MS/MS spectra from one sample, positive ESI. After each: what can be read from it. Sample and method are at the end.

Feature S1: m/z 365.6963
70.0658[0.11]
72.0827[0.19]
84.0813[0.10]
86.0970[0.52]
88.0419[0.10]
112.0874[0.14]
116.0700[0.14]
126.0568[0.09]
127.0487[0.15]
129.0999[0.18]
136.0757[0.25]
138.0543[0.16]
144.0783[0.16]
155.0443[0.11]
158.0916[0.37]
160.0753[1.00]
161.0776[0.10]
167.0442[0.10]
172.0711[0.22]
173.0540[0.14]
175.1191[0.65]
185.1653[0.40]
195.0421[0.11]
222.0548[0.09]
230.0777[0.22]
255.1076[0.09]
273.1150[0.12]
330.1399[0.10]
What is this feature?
Fragments with one fitting formula: 116.0700 C5H10NO2+, 86.0970 C5H12N+, 84.0813 C5H10N+, 70.0658 C4H8N+. Commonly read as 86.0970 (leucine or isoleucine immonium), though other structures fit. No formula scored well. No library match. It comes off at 26 s.

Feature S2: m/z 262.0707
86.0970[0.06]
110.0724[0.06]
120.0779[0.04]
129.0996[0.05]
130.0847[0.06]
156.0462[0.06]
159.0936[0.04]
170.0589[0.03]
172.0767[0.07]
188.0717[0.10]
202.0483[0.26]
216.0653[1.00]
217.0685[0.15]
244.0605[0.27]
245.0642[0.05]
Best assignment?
Losses from the precursor: H2O to 244.0605, CH2O2 to 216.0653, C2H4O2 to 202.0483. Formula candidates: C13H12NO5+ (60% of fragment height); C11H13NNaO5+ (59% of fragment height). Top candidate: [M+H]+ of C13H11NO5. Under C13H12NO5+: assigned ions: 244.0605 C13H10NO4+, 216.0653 C12H10NO3+, 188.0717 C11H10NO2+, 172.0767 C11H10NO+. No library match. It comes off at 48 s.

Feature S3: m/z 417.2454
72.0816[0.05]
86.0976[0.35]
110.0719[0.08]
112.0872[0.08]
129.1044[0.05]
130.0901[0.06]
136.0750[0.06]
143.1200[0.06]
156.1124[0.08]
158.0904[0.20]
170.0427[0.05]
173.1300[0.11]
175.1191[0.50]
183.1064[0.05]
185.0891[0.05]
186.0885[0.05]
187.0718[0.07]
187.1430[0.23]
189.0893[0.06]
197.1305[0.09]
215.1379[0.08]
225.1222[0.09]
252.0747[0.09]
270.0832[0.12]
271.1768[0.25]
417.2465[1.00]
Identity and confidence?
C17H33N6O6+; most likely C17H32N6O6 as [M+H]+. No structure assigned. Likely class: Polypeptides. This scan alone may not settle the call. It comes off at 51 s.
Annotated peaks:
- 417.2465 = C17H33N6O6+ (precursor)
- 271.1768 = C12H23N4O3+
- 189.0893 = C8H9N6+
- 187.0718 = C7H11N2O4+
- 186.0885 = C7H12N3O3+
- 175.1191 = C6H15N4O2+
- 173.1300 = C8H17N2O2+
- 112.0872 = C5H10N3+
- 110.0719 = C5H8N3+
- 86.0976 = C5H12N+
- 72.0816 = C4H10N+

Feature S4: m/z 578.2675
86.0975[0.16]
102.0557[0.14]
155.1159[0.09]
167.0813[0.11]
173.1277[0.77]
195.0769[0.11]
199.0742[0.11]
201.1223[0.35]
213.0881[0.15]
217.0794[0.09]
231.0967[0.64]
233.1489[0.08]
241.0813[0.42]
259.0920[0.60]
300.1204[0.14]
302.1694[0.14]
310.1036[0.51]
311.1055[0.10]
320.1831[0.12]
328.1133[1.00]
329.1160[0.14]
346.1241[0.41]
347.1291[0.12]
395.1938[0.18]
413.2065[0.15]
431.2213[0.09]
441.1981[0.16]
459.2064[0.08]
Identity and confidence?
C23H40N5O12+; most likely C23H39N5O12 as [M+H]+. No structure assigned. Likely class: Polypeptides. This scan alone may not settle the call. It comes off at 61 s.
Annotated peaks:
- 346.1241 = C13H20N3O8+
- 328.1133 = C13H18N3O7+
- 320.1831 = C13H26N3O6+
- 310.1036 = C13H16N3O6+
- 302.1694 = C8H24N5O7+
- 300.1204 = C12H18N3O6+
- 213.0881 = C9H13N2O4+
- 199.0742 = C11H9N3O+•
- 195.0769 = C9H11N2O3+
- 167.0813 = C8H11N2O2+
- 102.0557 = C4H8NO2+
- 86.0975 = C5H12N+

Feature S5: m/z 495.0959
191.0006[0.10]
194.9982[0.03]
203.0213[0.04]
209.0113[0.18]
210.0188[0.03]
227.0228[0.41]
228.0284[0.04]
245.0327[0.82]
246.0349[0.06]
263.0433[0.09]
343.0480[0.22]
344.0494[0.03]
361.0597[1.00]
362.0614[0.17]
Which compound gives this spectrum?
Formula candidates: C22H23O11S+ (93% of fragment height). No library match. It comes off at 93 s.

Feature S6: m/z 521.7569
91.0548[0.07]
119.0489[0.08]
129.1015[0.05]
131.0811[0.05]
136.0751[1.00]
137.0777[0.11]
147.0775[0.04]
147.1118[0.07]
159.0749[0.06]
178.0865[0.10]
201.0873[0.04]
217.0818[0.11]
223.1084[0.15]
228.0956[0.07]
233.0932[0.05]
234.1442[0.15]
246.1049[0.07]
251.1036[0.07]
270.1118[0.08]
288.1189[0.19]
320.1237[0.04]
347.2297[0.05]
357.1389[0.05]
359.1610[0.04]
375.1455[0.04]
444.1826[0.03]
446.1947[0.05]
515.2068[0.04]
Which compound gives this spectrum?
Fragments with one fitting formula: 131.0811 C5H11N2O2+, 91.0548 C7H7+. No formula scored well. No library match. It comes off at 130 s.

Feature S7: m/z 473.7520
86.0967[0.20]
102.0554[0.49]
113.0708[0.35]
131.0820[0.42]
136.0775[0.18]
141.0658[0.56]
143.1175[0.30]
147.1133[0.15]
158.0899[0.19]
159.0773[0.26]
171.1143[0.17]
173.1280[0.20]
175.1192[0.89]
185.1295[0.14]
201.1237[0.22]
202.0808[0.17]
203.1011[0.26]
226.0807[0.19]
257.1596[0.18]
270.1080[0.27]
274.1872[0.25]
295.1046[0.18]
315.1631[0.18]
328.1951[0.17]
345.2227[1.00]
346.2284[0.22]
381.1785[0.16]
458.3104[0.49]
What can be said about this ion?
Fragments with one fitting formula: 141.0658 C6H9N2O2+, 113.0708 C5H9N2O+, 102.0554 C4H8NO2+, 86.0967 C5H12N+. Commonly read as 86.0967 (leucine or isoleucine immonium), though other structures fit. No formula scored well. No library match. It comes off at 147 s.

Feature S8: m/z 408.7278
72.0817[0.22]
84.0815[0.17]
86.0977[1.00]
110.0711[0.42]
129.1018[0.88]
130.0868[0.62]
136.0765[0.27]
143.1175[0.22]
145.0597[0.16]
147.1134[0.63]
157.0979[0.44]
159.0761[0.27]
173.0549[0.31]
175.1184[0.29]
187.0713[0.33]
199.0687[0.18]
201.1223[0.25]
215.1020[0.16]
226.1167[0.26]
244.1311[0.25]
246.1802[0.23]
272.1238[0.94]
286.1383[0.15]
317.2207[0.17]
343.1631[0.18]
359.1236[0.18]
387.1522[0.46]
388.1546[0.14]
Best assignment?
Fragments with one fitting formula: 136.0765 C8H10NO+, 110.0711 C5H8N3+, 86.0977 C5H12N+, 84.0815 C5H10N+, 72.0817 C4H10N+. Commonly read as 136.0765 (tyrosine immonium), 110.0711 (histidine immonium), 86.0977 (leucine or isoleucine immonium), though other structures fit. No formula scored well. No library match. It comes off at 160 s.

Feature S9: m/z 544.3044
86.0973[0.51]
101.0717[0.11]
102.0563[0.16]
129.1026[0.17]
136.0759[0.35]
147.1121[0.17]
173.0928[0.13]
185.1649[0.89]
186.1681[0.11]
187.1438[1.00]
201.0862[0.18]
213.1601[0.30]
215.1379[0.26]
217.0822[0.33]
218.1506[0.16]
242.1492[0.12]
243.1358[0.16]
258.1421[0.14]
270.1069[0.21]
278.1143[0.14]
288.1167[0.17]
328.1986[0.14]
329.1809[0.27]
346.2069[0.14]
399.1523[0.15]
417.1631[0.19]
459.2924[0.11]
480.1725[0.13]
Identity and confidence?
Fragments with one fitting formula: 102.0563 C4H8NO2+, 101.0717 C4H9N2O+, 86.0973 C5H12N+. Commonly read as 86.0973 (leucine or isoleucine immonium), though other structures fit. No formula scored well. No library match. It comes off at 167 s.

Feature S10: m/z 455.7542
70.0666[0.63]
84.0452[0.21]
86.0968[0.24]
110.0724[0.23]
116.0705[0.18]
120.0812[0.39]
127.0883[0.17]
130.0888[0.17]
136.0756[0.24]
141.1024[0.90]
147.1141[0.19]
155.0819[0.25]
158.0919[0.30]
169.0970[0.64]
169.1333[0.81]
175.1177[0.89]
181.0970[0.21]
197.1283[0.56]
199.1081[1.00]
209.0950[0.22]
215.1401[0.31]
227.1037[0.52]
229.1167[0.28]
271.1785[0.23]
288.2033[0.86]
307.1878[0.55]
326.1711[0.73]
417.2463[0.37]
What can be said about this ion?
Fragments with one fitting formula: 120.0812 C8H10N+, 116.0705 C5H10NO2+, 86.0968 C5H12N+, 84.0452 C4H6NO+. Commonly read as 120.0812 (phenylalanine immonium), 86.0968 (leucine or isoleucine immonium), 84.0452 (glutamate or glutamine fragment), though other structures fit. No formula scored well. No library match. It comes off at 170 s.

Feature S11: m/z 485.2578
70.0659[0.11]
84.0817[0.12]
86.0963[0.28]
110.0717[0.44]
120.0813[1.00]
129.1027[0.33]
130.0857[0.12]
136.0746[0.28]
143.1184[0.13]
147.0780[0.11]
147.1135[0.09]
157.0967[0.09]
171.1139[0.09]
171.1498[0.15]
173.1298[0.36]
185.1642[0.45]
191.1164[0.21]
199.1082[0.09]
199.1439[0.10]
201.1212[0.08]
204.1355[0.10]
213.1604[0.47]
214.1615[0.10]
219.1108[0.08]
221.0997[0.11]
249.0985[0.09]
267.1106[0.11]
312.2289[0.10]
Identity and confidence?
Fragments with one fitting formula: 120.0813 C8H10N+, 86.0963 C5H12N+, 84.0817 C5H10N+, 70.0659 C4H8N+. Commonly read as 120.0813 (phenylalanine immonium), 86.0963 (leucine or isoleucine immonium), though other structures fit. No formula scored well. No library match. It comes off at 179 s.

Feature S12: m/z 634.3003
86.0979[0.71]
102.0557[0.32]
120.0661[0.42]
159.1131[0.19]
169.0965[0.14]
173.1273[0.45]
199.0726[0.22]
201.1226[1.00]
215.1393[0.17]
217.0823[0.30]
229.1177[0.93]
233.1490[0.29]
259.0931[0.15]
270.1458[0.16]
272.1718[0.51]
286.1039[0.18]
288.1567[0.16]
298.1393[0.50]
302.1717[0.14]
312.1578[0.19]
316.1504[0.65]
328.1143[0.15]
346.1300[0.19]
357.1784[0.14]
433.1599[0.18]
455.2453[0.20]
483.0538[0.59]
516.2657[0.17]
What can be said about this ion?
Fragments with one fitting formula: 120.0661 C4H10NO3+, 102.0557 C4H8NO2+. No formula scored well. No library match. It comes off at 181 s.

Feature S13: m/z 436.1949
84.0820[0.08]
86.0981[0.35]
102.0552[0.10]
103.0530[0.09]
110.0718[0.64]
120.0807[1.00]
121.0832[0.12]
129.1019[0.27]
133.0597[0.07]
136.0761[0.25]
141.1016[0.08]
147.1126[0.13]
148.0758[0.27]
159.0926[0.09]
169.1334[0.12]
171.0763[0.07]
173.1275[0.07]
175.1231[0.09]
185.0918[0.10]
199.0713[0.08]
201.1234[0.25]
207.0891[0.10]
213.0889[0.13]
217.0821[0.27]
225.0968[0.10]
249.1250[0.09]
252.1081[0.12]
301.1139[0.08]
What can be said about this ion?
Fragments with one fitting formula: 147.1126 C6H15N2O2+, 120.0807 C8H10N+, 102.0552 C4H8NO2+, 84.0820 C5H10N+. Commonly read as 120.0807 (phenylalanine immonium), though other structures fit. No formula scored well. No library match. It comes off at 181 s.

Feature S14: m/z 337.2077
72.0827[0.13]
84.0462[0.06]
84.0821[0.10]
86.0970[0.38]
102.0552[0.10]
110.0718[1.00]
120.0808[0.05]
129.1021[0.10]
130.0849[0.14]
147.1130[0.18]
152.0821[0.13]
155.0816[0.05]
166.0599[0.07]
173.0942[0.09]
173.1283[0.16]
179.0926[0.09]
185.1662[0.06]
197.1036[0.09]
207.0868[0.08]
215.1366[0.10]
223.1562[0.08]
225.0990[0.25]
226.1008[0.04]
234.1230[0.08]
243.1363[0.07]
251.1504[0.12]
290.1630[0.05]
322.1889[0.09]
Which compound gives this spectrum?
Fragments with one fitting formula: 147.1130 C6H15N2O2+, 102.0552 C4H8NO2+, 86.0970 C5H12N+, 84.0821 C5H10N+. Commonly read as 86.0970 (leucine or isoleucine immonium), though other structures fit. No formula scored well. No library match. It comes off at 184 s.

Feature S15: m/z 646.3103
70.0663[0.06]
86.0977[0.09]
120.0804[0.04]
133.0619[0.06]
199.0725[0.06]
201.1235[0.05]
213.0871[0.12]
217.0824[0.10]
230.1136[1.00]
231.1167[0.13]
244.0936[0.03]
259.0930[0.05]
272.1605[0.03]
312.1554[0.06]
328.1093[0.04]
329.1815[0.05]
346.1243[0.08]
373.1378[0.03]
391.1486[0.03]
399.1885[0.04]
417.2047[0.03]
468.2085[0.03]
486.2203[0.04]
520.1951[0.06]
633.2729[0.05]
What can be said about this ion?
Fragments with one fitting formula: 86.0977 C5H12N+, 70.0663 C4H8N+. No formula scored well. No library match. It comes off at 186 s.

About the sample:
Source: Mus musculus
Mass spectrometer: impact
Method: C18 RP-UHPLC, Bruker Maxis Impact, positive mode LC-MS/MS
Keywords: GNPS, Metabolomics, mus musculus
MassIVE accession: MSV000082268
